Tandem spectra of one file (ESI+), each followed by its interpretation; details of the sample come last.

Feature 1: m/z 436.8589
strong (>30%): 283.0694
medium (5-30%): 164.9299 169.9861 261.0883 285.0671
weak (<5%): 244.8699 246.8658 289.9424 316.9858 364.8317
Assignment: Reads as inorganic or metal-containing ion. Confidence 0.65. Retention time: 0.6 min.

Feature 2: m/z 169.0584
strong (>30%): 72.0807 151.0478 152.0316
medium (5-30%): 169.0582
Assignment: Tentatively Glutamine, NC(=O)CCC(N)C(=O)O (C5H10N2O3, [M+Na]+). Class: Carboxylic acids and derivatives. Confidence 0.68. Retention time: 0.6 min.
Peak formulas, by exact mass: 72.0807 C4H10N+ (CNNaO3 lost); 151.0478 C5H8N2NaO2+ (H2O lost); 152.0316 C5H7NNaO3+ (NH3 lost); 169.0582 precursor
Ranked candidates for C5H10N2O3 [M+Na]+: Glutamine, NC(=O)CCC(N)C(=O)O: 68%; Isoglutamine, NC(=O)C(N)CCC(=O)O: 4%; something else: 28%

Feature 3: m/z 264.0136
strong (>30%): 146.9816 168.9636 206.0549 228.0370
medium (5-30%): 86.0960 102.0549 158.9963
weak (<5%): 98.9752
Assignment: Mass differences fit HCl to 228.0370. Retention time: 0.6 min.

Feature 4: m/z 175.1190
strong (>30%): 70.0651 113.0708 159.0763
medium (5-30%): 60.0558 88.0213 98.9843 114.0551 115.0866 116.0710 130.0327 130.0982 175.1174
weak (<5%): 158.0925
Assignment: Likely Arginine, NC(N)=NCCCC(N)C(=O)O (C6H14N4O2, [M+H]+). Class: Carboxylic acids and derivatives. Confidence 0.87. Retention time: 0.6 min.
Peak formulas, by exact mass: 70.0651 C4H8N+ (C2H7N3O2 lost); 113.0708 C5H9N2O+ (CH6N2O lost); 114.0551 C5H8NO2+ (CH7N3 lost); 115.0866 C5H11N2O+ (CH4N2O lost); 116.0710 C5H10NO2+ (CH5N3 lost); 130.0982 C5H12N3O+ (CH3NO lost); 158.0925 C6H12N3O2+ (NH3 lost); 175.1174 precursor
Ranked candidates for C6H14N4O2 [M+H]+: Arginine, NC(N)=NCCCC(N)C(=O)O: 87%; something else: 13%

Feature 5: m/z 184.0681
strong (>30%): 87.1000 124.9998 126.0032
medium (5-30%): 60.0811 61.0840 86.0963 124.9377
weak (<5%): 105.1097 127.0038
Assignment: No confident match or formula. Retention time: 0.6 min.

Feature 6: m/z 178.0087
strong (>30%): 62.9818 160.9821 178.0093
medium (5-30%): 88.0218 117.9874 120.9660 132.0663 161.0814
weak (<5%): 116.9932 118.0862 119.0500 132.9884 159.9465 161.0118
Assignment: Reads as inorganic or metal-containing ion. Confidence 0.80. Retention time: 0.6 min.

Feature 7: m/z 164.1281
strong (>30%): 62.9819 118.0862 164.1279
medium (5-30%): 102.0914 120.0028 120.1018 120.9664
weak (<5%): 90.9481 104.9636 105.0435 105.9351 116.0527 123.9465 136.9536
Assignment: C7H18NO3+; most likely C7H18NO3 as [M]+. No structure assigned. Retention time: 0.6 min.

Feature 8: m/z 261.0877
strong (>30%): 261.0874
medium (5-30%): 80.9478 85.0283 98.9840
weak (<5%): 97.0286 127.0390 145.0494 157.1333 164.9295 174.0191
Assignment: Unassigned. Retention time: 0.6 min.

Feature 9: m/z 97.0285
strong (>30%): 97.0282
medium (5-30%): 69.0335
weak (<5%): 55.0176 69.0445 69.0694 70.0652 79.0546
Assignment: Mass differences fit CO to 69.0335. Retention time: 0.6 min.

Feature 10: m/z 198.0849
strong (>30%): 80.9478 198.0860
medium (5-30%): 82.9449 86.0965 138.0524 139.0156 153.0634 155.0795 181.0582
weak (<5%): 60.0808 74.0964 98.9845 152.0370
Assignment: Citrulline, NC(=O)NCCCC(N)C(=O)O; C6H13N3O3, [M+Na]+. No standard was run. Retention time: 0.7 min.

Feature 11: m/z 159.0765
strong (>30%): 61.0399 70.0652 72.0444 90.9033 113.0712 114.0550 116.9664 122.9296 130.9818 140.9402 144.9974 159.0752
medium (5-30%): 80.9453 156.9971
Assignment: C6H11N2O3+; most likely C6H10N2O3 as [M+H]+. No structure assigned. Retention time: 0.7 min.

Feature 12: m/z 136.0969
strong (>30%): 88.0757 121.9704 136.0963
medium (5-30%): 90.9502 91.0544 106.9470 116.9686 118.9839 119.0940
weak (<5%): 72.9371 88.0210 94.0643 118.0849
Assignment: Best ion formula, uncertain: C5H14NO3+. Retention time: 0.7 min.

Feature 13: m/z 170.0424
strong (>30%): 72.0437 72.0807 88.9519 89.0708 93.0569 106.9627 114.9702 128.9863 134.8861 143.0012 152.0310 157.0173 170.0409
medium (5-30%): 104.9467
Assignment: Best ion formula, uncertain: C5H9NNaO4+. Retention time: 0.7 min.

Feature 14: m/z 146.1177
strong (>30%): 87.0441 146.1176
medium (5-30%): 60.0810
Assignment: Tentatively Deoxycarnitine, C[N+](C)(C)CCCC(=O)O (C7H16NO2, [M]+). Confidence 0.61. Retention time: 0.7 min.
Peak formulas, by exact mass: 60.0810 C3H10N+ (C4H6O2 lost); 87.0441 C4H7O2+ (C3H9N lost); 146.1176 precursor
Ranked candidates for C7H16NO2 [M]+: Deoxycarnitine, C[N+](C)(C)CCCC(=O)O: 61%; Acetylcholine, CC(=O)OCC[N+](C)(C)C: 10%; something else: 29%

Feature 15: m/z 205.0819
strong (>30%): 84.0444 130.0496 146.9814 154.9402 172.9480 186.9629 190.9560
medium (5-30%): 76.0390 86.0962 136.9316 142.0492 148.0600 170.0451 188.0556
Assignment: Best ion formula, uncertain: C7H13N2O5+. The call may need more than this one scan. Much of the strong signal is not assigned to this ion. Retention time: 0.7 min.

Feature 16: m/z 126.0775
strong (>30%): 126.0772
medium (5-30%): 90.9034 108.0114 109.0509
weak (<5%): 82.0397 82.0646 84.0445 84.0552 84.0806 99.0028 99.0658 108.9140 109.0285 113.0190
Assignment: C4H8N5+; most likely C4H7N5 as [M+H]+. No structure assigned. Retention time: 0.7 min.

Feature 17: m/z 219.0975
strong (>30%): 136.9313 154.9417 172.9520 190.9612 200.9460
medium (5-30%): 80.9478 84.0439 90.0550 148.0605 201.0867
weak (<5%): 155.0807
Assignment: Reads as inorganic or metal-containing ion. Confidence 0.80. Retention time: 0.7 min.

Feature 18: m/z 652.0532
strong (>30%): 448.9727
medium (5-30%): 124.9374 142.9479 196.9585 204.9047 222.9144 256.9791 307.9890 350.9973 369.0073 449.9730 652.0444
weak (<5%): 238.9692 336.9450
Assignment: Reads as inorganic or metal-containing ion. Confidence 0.80. Retention time: 0.7 min.

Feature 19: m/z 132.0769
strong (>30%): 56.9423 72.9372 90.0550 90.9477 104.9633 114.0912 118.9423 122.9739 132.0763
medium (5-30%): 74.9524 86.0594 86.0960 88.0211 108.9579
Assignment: The ion is C4H10N3O2+. Much of the strong signal is not assigned to this ion. Retention time: 0.7 min.

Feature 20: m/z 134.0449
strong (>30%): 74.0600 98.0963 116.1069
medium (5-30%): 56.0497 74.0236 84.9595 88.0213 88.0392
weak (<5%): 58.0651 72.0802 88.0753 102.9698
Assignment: The ion is C4H8NO4+. Much of the strong signal is not assigned to this ion. Retention time: 0.7 min.

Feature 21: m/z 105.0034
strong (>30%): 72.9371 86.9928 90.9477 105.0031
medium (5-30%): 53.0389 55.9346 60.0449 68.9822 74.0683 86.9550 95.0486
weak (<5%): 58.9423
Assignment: Mass differences fit H2O to 86.9928, 2 H2O to 68.9822. Retention time: 0.7 min.

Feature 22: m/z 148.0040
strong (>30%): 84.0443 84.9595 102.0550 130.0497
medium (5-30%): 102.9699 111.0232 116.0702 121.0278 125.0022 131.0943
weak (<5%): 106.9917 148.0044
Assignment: Best ion formula, uncertain: C2H7NNaO3S+. Another ion of the same compound would help confirm this. Much of the strong signal is not assigned to this ion. Retention time: 0.8 min.

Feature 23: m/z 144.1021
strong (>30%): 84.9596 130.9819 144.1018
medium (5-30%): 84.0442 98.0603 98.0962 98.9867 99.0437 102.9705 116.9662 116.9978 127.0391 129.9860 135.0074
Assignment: Best ion formula, uncertain: C7H14NO2+. Another ion of the same compound would help confirm this. Much of the strong signal is not assigned to this ion. Retention time: 0.8 min.

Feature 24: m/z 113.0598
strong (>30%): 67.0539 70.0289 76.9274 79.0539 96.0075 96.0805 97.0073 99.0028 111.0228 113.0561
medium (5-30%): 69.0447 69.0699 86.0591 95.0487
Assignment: C6H9O2+; most likely C6H8O2 as [M+H]+. No structure assigned. Retention time: 0.8 min.

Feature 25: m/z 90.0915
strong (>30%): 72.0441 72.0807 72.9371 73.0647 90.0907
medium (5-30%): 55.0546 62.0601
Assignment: C4H12NO+; most likely C4H11NO as [M+H]+. No structure assigned. Retention time: 0.8 min.

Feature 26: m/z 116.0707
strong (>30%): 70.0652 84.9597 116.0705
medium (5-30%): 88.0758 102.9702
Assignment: C5H10NO2+; most likely C5H9NO2 as [M+H]+. No structure assigned. Confidence 0.87. Retention time: 0.8 min.
Peak formulas, by exact mass: 70.0652 C4H8N+ (CH2O2 lost); 88.0758 C4H10NO+ (CO lost); 116.0705 precursor

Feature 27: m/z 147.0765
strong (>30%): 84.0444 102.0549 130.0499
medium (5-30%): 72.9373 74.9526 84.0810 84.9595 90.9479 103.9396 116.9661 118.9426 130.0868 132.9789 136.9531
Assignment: Tentatively Glutamine, NC(=O)CCC(N)C(=O)O (C5H10N2O3, [M+H]+). Class: Carboxylic acids and derivatives. Confidence 0.55. Retention time: 0.9 min.
Peak formulas, by exact mass: 84.0444 C4H6NO+ (CH5NO2 lost); 102.0549 C4H8NO2+ (CH3NO lost); 130.0499 C5H8NO3+ (NH3 lost)
Ranked candidates for C5H10N2O3 [M+H]+: Glutamine, NC(=O)CCC(N)C(=O)O: 55%; Isoglutamine, NC(=O)C(N)CCC(=O)O: 5%; something else: 40%

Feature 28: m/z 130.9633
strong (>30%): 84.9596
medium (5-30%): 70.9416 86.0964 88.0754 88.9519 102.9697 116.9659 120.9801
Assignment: Reads as inorganic or metal-containing ion. Confidence 0.80. Retention time: 0.9 min.

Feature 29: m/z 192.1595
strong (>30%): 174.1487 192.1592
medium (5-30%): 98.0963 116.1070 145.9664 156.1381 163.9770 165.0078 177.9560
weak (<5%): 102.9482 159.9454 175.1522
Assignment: [M+H]+ of C9H21NO3; a weak lead is Triisopropanolamine, CC(O)CN(CC(C)O)CC(C)O or something close to it. Confidence 0.62. Retention time: 1.0 min.
Peak formulas, by exact mass: 98.0963 C6H12N+ (C3H10O3 lost); 116.1070 C6H14NO+ (C3H8O2 lost); 156.1381 C9H18NO+ (2 H2O lost); 174.1487 C9H20NO2+ (H2O lost); 192.1592 precursor
Ranked candidates for C9H21NO3 [M+H]+: Triisopropanolamine, CC(O)CN(CC(C)O)CC(C)O: 48%; 1-[2-hydroxypropan-2-yl(1-hydroxypropyl)amino]propan-1-ol, CCC(O)N(C(O)CC)C(C)(C)O: 4%; something else: 48%

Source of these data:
Species: Mus musculus
MS platform: Q Exactive HF
Run details: material: pancreatic islets
Study: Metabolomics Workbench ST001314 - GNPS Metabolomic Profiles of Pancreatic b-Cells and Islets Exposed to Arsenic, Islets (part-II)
